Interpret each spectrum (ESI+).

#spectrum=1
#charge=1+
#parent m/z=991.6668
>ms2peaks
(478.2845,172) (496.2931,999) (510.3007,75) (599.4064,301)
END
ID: The ion is C48H101N2O14P2+. This scan alone may not settle the call. Elutes at 7.6 min.
Annotated peaks: 496.2931 = C23H48NO6P2+

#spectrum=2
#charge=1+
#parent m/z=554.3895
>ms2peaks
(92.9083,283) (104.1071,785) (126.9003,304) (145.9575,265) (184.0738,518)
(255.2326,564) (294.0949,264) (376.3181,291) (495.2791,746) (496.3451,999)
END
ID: Ion formula probably C26H57N3O7P+. This scan alone may not settle the call. Elutes at 7.6 min.

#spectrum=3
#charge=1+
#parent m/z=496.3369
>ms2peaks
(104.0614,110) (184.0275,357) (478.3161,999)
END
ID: Ion formula probably C24H51NO7P+. Some main peaks are unassigned, so the spectrum may be mixed. Elutes at 7.6 min.

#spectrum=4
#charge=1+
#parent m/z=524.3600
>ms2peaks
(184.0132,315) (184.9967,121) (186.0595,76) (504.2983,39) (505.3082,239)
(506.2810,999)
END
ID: The ion is C26H53NO7P+. The selected precursor is its M+2 isotope peak. Elutes at 7.7 min.

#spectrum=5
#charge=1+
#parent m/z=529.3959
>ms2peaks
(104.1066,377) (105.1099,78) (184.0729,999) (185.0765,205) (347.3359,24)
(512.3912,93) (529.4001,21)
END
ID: Low-mass fragments fit 104.1066 C5H14NO+. Often a marker: 104.1066 (choline); isomers are possible. Candidate ion formulas, none certain: C25H58N2O7P+ (score 0.11, explains 81%). Elutes at 7.7 min.

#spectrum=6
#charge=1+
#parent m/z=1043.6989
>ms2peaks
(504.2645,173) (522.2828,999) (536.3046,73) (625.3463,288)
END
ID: The ion is C52H105N2O14P2+. This scan alone may not settle the call. Some main peaks are unassigned, so the spectrum may be mixed. Elutes at 7.7 min.

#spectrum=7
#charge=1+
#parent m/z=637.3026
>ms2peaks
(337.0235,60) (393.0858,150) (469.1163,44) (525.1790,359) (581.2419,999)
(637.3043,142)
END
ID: Ion formula probably C33H51O8P2+. This ion alone may not settle the call. Elutes at 7.9 min.
Annotated peaks: 393.0858 = C15H23O8P2+; 469.1163 = C21H27O8P2+; 525.1790 = C25H35O8P2+; 581.2419 = C29H43O8P2+; 637.3043 = C33H51O8P2+ (precursor)

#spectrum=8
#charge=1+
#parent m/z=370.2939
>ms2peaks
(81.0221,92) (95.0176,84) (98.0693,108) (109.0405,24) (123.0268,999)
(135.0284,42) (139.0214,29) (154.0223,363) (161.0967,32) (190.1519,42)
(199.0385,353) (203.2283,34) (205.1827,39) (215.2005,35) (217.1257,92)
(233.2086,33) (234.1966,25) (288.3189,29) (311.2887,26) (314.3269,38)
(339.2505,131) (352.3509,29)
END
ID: Ion formula probably C21H40NO4+. This scan alone may not settle the call. Elutes at 8.0 min.

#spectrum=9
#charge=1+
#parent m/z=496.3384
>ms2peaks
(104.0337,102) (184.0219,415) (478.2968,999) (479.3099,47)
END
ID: The ion is C24H51NO7P+. This scan alone may not settle the call. Some main peaks are unassigned, so the spectrum may be mixed. Elutes at 8.0 min.

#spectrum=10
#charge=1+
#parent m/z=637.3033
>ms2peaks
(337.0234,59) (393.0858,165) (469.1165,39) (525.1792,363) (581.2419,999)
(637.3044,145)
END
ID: Ion formula probably C33H51O8P2+. This ion alone may not settle the call. Elutes at 8.1 min.
Annotated peaks: 393.0858 = C15H23O8P2+; 525.1792 = C25H35O8P2+; 581.2419 = C29H43O8P2+; 637.3044 = C33H51O8P2+ (precursor)

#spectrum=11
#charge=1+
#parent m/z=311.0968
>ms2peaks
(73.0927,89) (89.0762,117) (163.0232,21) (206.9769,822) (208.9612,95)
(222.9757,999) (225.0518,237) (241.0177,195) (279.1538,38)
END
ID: Likely siloxane background ion. This scan alone may not settle the call. Elutes at 8.2 min.

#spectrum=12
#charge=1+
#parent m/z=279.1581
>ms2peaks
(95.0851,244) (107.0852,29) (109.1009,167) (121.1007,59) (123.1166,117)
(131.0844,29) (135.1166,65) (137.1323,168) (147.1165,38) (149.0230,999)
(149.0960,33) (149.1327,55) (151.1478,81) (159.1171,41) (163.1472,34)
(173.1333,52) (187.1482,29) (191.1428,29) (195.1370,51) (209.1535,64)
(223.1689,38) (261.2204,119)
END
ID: Ion C16H23O4+, likely [M+H]+ of C16H22O4; structure open. Class: Benzene and substituted derivatives. Elutes at 8.3 min.
Annotated peaks: 95.0851 = C7H11+; 109.1009 = C8H13+; 121.1007 = C9H13+; 123.1166 = C9H15+; 135.1166 = C10H15+; 137.1323 = C10H17+; 149.0230 = C8H5O3+; 149.1327 = C11H17+; 151.1478 = C11H19+; 159.1171 = C12H15+; 195.1370 = C12H19O2+; 209.1535 = C13H21O2+
Structure candidates for C16H22O4 [M+H]+, most likely first: Dibutyl phthalate, CCCCOC(=O)c1ccccc1C(=O)OCCCC, p=0.30; Diisobutyl phthalate, CC(C)COC(=O)c1ccccc1C(=O)OCC(C)C, p=0.10; MEHP, CCCCC(CC)COC(=O)c1ccccc1C(=O)O, p=0.04; not listed, p=0.56

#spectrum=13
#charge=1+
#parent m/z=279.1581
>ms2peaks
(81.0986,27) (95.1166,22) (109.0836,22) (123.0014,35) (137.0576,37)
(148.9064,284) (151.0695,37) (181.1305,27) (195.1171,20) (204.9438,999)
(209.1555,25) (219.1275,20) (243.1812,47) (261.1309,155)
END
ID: The ion is C16H23O4+. This scan alone may not settle the call. Some main peaks are unassigned, so the spectrum may be mixed. Elutes at 8.3 min.

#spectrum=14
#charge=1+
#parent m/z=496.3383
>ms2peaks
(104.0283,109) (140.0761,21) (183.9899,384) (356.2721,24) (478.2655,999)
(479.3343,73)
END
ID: The ion is C24H51NO7P+. This scan alone may not settle the call. Some main peaks are unassigned, so the spectrum may be mixed. Elutes at 8.3 min.

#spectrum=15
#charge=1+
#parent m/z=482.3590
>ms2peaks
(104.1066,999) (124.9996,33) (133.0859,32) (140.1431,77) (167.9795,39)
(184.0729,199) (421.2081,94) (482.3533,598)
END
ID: Low-mass fragments fit 140.1431 C9H18N+, 104.1066 C5H14NO+. Often a marker: 104.1066 (choline); isomers are possible. Candidate ion formulas, none certain: C24H53NO6P+ (score 0.44, explains 73%). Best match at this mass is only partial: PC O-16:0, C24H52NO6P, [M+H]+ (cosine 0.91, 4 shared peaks). Elutes at 8.3 min.

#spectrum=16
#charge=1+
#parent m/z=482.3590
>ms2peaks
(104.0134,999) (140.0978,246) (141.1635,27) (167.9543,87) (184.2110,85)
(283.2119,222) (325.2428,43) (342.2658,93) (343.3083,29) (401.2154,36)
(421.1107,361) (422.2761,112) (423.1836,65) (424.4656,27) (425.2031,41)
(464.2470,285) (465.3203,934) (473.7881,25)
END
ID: Ion formula probably C24H53NO6P+. This scan alone may not settle the call. Elutes at 8.3 min.

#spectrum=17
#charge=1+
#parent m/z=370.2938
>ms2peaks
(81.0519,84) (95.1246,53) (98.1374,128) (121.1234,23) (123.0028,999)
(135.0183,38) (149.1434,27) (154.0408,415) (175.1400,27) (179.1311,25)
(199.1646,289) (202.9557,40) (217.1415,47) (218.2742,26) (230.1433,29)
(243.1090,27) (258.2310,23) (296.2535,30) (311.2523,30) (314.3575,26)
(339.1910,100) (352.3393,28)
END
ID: Ion formula probably C21H40NO4+. This scan alone may not settle the call. Elutes at 8.4 min.

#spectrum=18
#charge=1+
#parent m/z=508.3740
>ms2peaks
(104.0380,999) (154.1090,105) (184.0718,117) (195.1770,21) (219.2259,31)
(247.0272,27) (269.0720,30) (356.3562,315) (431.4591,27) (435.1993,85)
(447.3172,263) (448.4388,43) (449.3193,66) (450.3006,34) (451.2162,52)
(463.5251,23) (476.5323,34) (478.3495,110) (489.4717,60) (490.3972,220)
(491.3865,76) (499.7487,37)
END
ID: Ion formula probably C26H55NO6P+. Elutes at 8.5 min.
Annotated peaks: 184.0718 = C5H15NO4P+

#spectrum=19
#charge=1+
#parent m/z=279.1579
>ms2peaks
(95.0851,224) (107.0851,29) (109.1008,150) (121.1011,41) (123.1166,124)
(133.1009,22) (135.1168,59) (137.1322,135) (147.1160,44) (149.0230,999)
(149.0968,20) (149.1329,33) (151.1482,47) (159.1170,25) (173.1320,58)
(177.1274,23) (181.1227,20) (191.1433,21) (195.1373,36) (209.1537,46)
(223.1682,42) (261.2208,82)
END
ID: Ion C16H23O4+, likely [M+H]+ of C16H22O4; structure open. Class: Benzene and substituted derivatives. Elutes at 8.5 min.
Annotated peaks: 95.0851 = C7H11+; 109.1008 = C8H13+; 121.1011 = C9H13+; 123.1166 = C9H15+; 135.1168 = C10H15+; 137.1322 = C10H17+; 147.1160 = C11H15+; 149.0230 = C8H5O3+; 151.1482 = C11H19+; 173.1320 = C13H17+; 209.1537 = C13H21O2+; 223.1682 = C14H23O2+
Structure candidates for C16H22O4 [M+H]+, most likely first: Dibutyl phthalate, CCCCOC(=O)c1ccccc1C(=O)OCCCC, p=0.30; Diisobutyl phthalate, CC(C)COC(=O)c1ccccc1C(=O)OCC(C)C, p=0.10; MEHP, CCCCC(CC)COC(=O)c1ccccc1C(=O)O, p=0.04; not listed, p=0.56

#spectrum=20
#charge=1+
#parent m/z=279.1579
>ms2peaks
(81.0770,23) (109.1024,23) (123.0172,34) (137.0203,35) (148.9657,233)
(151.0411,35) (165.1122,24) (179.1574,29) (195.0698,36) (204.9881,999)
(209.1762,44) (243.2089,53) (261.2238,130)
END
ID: The ion is C16H23O4+. This scan alone may not settle the call. Some main peaks are unassigned, so the spectrum may be mixed. Elutes at 8.5 min.

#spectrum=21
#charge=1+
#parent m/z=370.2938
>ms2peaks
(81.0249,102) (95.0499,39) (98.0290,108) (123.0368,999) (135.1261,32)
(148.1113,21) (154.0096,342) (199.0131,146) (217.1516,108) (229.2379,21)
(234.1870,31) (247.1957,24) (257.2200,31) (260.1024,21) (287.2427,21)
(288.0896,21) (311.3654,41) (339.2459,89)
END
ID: Ion formula probably C21H40NO4+. This scan alone may not settle the call. Some main peaks are unassigned, so the spectrum may be mixed. Elutes at 8.6 min.

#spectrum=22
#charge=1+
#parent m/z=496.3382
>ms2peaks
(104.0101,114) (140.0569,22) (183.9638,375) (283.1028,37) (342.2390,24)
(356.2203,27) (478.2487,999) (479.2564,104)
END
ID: Ion formula probably C24H51NO7P+. Some main peaks are unassigned, so the spectrum may be mixed. Elutes at 8.6 min.

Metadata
Acquired on: LTQ Velos ETD
Sample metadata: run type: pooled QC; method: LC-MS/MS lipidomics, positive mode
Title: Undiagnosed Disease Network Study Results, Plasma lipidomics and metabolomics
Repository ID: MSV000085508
